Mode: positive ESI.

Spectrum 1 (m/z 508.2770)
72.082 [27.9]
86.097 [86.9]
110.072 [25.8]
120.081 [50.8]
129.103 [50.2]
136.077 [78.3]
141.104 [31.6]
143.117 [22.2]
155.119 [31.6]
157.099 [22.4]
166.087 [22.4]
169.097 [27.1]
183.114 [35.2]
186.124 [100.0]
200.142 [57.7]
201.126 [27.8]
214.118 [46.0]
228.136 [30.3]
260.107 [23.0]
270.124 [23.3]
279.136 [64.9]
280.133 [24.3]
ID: By mass alone: 141.104 C7H13N2O+, 86.097 C5H12N+, 72.082 C4H10N+. No confident formula. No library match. Retention time: 188 s.

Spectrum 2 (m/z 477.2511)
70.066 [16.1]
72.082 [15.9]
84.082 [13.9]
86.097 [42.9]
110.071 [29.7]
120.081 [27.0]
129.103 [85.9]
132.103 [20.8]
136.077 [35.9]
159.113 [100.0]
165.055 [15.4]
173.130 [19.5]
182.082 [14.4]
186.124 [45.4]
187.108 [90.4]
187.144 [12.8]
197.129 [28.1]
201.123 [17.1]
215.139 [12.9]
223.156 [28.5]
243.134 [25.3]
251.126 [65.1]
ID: By mass alone: 132.103 C6H14NO2+, 120.081 C8H10N+, 110.071 C5H8N3+, 86.097 C5H12N+, 84.082 C5H10N+, 72.082 C4H10N+, 70.066 C4H8N+. No confident formula. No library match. Retention time: 189 s.

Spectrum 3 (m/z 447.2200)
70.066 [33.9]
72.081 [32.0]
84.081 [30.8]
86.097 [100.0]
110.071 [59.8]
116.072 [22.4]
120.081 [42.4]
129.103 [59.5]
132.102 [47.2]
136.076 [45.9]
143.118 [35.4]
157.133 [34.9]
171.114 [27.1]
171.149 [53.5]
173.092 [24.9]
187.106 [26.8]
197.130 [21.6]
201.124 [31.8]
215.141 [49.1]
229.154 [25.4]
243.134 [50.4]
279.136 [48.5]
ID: By mass alone: 120.081 C8H10N+, 116.072 C5H10NO2+, 86.097 C5H12N+, 84.081 C5H10N+, 72.081 C4H10N+, 70.066 C4H8N+. No confident formula. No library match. Retention time: 190 s.

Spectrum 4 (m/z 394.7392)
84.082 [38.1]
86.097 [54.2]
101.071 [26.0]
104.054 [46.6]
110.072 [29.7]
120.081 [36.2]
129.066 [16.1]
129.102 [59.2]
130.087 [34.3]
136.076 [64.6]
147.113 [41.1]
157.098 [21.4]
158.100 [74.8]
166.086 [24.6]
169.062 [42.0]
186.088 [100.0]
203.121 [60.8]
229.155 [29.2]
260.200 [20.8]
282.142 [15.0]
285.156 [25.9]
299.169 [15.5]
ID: By mass alone: 147.113 C6H15N2O2+, 120.081 C8H10N+, 101.071 C4H9N2O+, 86.097 C5H12N+, 84.082 C5H10N+. No confident formula. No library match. Retention time: 193 s.

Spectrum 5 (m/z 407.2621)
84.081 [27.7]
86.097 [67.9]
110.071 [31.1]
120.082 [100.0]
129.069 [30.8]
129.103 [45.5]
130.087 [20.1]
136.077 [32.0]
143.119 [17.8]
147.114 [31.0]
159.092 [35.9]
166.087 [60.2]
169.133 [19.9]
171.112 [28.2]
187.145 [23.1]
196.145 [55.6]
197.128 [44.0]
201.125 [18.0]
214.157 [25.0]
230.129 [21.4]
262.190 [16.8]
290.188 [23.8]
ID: By mass alone: 159.092 C10H11N2+, 136.077 C8H10NO+, 120.082 C8H10N+, 86.097 C5H12N+, 84.081 C5H10N+. No confident formula. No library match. Retention time: 198 s.

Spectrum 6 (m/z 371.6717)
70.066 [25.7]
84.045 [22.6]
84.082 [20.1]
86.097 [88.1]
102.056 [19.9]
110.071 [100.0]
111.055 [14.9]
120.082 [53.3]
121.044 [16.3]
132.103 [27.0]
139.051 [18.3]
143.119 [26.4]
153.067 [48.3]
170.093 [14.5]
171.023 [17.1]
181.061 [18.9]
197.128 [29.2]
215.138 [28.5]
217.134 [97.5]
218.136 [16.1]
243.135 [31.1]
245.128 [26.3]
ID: By mass alone: 139.051 C6H7N2O2+, 120.082 C8H10N+, 111.055 C5H7N2O+, 110.071 C5H8N3+, 102.056 C4H8NO2+, 86.097 C5H12N+, 84.082 C5H10N+, 84.045 C4H6NO+, 70.066 C4H8N+. No confident formula. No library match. Retention time: 202 s.

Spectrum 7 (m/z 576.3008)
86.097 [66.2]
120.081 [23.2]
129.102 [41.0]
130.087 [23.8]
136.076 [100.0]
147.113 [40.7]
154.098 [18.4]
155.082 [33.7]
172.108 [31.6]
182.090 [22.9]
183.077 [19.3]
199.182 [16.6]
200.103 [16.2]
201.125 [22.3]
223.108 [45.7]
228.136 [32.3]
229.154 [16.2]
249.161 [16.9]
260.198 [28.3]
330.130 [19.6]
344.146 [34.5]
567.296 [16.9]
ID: By mass alone: 147.113 C6H15N2O2+, 120.081 C8H10N+, 86.097 C5H12N+. No confident formula. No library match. Retention time: 209 s.

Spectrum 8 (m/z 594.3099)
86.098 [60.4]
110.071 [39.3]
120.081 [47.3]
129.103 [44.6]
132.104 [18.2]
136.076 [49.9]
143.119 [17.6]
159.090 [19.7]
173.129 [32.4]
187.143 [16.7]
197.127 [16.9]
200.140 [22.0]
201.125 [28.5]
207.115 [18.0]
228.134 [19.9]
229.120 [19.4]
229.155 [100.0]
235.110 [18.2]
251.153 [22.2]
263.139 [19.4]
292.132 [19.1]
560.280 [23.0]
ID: By mass alone: 120.081 C8H10N+, 110.071 C5H8N3+, 86.098 C5H12N+. No confident formula. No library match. Retention time: 213 s.

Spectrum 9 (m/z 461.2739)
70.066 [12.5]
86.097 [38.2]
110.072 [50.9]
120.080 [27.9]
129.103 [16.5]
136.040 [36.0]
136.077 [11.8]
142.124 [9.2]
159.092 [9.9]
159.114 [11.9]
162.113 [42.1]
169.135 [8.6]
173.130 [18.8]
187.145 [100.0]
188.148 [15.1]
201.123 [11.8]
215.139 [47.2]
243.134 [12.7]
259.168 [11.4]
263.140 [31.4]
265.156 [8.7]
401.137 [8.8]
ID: By mass alone: 159.092 C10H11N2+, 142.124 C8H16NO+, 86.097 C5H12N+, 70.066 C4H8N+. Ranked ion formulas (unconfirmed): C19H37N6O7+ (87% of fragment height). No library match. Retention time: 222 s.

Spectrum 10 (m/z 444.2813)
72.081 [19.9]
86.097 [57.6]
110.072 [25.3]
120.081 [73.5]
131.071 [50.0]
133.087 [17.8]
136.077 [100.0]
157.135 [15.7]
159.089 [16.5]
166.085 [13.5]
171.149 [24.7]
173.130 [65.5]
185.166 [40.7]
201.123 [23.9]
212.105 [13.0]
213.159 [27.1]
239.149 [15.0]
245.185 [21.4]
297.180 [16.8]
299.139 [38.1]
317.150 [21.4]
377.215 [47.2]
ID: By mass alone: 157.135 C8H17N2O+, 120.081 C8H10N+, 86.097 C5H12N+, 72.081 C4H10N+. No confident formula. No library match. Retention time: 226 s.

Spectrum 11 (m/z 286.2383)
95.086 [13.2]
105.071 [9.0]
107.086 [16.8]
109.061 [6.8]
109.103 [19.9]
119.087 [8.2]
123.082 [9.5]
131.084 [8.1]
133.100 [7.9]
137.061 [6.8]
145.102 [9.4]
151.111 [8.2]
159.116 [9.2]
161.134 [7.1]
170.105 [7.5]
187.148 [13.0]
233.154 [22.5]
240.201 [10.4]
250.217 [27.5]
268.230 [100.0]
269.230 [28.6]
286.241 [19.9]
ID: Likely formula C16H31NO3 ([M+H]+, ion C16H32NO3+). Retention time: 232 s.
Peak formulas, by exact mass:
  95.086: C7H11+
  105.071: C8H9+
  107.086: C8H11+
  119.087: C9H11+
  123.082: C8H11O+
  137.061: C8H9O2+
  145.102: C11H13+
  151.111: C10H15O+
  187.148: C14H19+ (C2H13NO3 lost)
  250.217: C16H28NO+ (2 H2O lost)
  268.230: C16H30NO2+ (H2O lost)
  286.241: C16H32NO3+ (precursor)

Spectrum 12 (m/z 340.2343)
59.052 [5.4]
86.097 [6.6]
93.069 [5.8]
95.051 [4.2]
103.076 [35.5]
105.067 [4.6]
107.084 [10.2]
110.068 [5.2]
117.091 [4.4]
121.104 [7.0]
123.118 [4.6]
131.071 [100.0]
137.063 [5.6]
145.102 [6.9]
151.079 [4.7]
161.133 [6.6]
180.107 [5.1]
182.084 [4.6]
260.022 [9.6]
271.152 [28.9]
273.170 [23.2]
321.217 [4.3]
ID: By mass alone: 145.102 C11H13+, 86.097 C5H12N+. Ranked ion formulas (unconfirmed): C15H34NO7+ (50% of fragment height). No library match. Retention time: 238 s.

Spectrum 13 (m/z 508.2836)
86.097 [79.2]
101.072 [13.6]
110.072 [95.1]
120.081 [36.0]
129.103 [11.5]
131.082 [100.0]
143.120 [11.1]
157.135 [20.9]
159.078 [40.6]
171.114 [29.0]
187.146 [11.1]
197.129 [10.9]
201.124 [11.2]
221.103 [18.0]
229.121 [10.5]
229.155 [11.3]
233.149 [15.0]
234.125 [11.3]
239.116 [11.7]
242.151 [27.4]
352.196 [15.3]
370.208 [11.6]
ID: By mass alone: 120.081 C8H10N+, 101.072 C4H9N2O+, 86.097 C5H12N+. No confident formula. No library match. Retention time: 240 s.

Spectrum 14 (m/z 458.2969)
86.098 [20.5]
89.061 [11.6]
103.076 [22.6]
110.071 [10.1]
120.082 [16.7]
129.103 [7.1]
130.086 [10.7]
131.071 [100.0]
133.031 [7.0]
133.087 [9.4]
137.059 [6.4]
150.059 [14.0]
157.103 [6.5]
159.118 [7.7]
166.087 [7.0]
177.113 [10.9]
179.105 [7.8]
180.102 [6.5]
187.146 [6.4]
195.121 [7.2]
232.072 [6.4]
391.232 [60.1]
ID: By mass alone: 159.118 C12H15+, 157.103 C12H13+, 120.082 C8H10N+, 89.061 C4H9O2+, 86.098 C5H12N+. No confident formula. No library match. Retention time: 240 s.

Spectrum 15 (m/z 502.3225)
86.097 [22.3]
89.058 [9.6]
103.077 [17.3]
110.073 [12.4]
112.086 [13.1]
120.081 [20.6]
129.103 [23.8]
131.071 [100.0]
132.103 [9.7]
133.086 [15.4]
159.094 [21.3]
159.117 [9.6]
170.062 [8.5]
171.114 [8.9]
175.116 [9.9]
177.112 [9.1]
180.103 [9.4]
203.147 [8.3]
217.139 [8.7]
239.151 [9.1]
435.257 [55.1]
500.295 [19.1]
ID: By mass alone: 132.103 C6H14NO2+, 103.077 C5H11O2+, 86.097 C5H12N+. No confident formula. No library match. Retention time: 246 s.

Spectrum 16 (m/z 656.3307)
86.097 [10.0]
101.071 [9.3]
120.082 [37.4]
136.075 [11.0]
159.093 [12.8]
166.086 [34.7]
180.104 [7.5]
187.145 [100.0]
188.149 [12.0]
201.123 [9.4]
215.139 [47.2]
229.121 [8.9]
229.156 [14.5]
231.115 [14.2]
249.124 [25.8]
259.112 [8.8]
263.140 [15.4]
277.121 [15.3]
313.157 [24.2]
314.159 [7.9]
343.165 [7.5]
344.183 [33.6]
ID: Ion formula probably C33H46N5O9+. Likely class: Carboxylic acids and derivatives. Retention time: 247 s.
Peak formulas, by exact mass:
  86.097: C5H12N+
  101.071: C4H9N2O+
  120.082: C8H10N+
  136.075: C8H10NO+
  159.093: C10H11N2+
  166.086: C9H12NO2+
  180.104: C10H14NO2+
  187.145: C9H19N2O2+
  201.123: C9H17N2O3+
  215.139: C10H19N2O3+
  229.156: C11H21N2O3+
  231.115: C13H15N2O2+
  249.124: C13H17N2O3+
  259.112: C19H15O+
  263.140: C14H19N2O3+
  277.121: C14H17N2O4+
  313.157: C18H21N2O3+
  344.183: C15H26N3O6+

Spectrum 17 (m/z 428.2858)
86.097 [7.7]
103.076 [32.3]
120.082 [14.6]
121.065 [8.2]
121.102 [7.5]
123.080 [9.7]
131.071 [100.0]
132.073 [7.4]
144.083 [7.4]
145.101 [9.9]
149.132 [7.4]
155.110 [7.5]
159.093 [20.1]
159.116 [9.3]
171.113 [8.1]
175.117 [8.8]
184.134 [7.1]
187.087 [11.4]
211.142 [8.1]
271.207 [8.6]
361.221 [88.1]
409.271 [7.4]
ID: Ion formula probably C19H42NO9+. This ion alone may not settle the call. Retention time: 249 s.
Peak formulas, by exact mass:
  103.076: C5H11O2+
  121.065: C8H9O+
  121.102: C9H13+
  131.071: C6H11O3+
  145.101: C11H13+
  149.132: C11H17+
  184.134: C10H18NO2+

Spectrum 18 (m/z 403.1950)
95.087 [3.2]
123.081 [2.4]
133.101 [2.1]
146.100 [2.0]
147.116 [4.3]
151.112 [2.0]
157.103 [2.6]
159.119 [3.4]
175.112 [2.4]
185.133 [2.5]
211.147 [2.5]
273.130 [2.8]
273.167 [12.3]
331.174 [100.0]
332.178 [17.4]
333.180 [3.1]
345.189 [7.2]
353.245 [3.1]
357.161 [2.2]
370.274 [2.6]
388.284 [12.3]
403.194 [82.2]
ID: Likely formula C17H32O9 ([M+Na]+, ion C17H32NaO9+). Retention time: 250 s.
Peak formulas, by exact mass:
  147.116: C11H15+
  273.167: C12H26NaO5+
  331.174: C14H28NaO7+ (C3H4O2 lost)
  345.189: C15H30NaO7+ (C2H2O2 lost)
  403.194: C17H32NaO9+ (precursor)
Ranked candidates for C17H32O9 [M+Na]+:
  C=CCOCCOCCOCCOCCOCCOCCOCC(=O)O (0.21)
  C=COCCOCCOCCOCCOCCOCCOCCC(=O)O (0.13)
  C=CC(=O)OCCOCCOCCOCCOCCOCCOCCO (0.04)
  not listed (0.62)

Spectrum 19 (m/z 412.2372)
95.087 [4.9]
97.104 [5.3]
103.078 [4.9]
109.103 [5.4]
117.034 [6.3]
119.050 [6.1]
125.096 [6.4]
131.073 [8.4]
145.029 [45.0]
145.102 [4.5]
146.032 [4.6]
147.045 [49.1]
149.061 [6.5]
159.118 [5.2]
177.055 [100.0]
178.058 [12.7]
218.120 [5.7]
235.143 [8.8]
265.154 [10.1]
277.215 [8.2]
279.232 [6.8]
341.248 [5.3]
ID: By mass alone: 159.118 C12H15+, 109.103 C8H13+. No confident formula. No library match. Retention time: 250 s.

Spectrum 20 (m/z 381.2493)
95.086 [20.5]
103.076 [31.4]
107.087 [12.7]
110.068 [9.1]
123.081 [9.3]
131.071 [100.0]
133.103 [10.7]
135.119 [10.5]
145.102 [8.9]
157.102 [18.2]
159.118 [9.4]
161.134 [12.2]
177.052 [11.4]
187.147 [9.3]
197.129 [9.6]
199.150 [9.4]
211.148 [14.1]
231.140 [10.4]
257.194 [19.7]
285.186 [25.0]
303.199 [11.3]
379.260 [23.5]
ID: Likely formula C18H36O8 ([M+H]+, ion C18H37O8+). This ion alone may not settle the call. Retention time: 260 s.
Peak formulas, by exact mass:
  95.086: C7H11+
  103.076: C5H11O2+
  107.087: C8H11+
  123.081: C8H11O+
  131.071: C6H11O3+
  133.103: C10H13+
  145.102: C11H13+
  157.102: C12H13+
  159.118: C12H15+
  161.134: C12H17+
  199.150: C15H19+

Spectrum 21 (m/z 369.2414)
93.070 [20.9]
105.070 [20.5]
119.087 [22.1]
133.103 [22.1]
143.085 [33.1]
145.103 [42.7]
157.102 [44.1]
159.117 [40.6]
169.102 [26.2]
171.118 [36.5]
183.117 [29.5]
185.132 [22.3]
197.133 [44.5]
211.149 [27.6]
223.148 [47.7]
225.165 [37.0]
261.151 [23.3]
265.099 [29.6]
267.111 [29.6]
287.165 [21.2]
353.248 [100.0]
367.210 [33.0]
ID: Composition C24H33O3+; not identified further. Likely class: Steroids and steroid derivatives. Retention time: 263 s.
Peak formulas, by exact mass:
  93.070: C7H9+
  105.070: C8H9+
  119.087: C9H11+
  133.103: C10H13+
  143.085: C11H11+
  145.103: C11H13+
  157.102: C12H13+
  159.117: C12H15+
  169.102: C13H13+
  171.118: C13H15+
  183.117: C14H15+
  185.132: C14H17+
  197.133: C15H17+
  211.149: C16H19+
  223.148: C17H19+
  225.165: C17H21+
  261.151: C16H21O3+
  287.165: C18H23O3+ (C6H10 lost)

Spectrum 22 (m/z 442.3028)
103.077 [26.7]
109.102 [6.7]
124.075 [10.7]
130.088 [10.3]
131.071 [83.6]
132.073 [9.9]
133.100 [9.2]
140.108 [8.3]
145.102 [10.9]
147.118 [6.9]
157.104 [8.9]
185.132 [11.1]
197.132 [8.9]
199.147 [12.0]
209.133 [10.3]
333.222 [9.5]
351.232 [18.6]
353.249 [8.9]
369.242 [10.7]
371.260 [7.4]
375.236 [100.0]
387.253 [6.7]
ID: By mass alone: 147.118 C11H15+, 145.102 C11H13+, 140.108 C8H14NO+, 130.088 C6H12NO2+, 109.102 C8H13+, 103.077 C5H11O2+. No confident formula. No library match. Retention time: 268 s.

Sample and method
Sample origin: Mus musculus
Acquired on: maXis
Preparation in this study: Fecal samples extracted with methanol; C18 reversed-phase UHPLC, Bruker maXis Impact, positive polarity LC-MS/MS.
Extract: methanol
Material: feces
Method: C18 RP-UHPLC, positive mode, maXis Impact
Study: SEED Mouse Fecal
Tags: mouse, fecal, SEED
Accession: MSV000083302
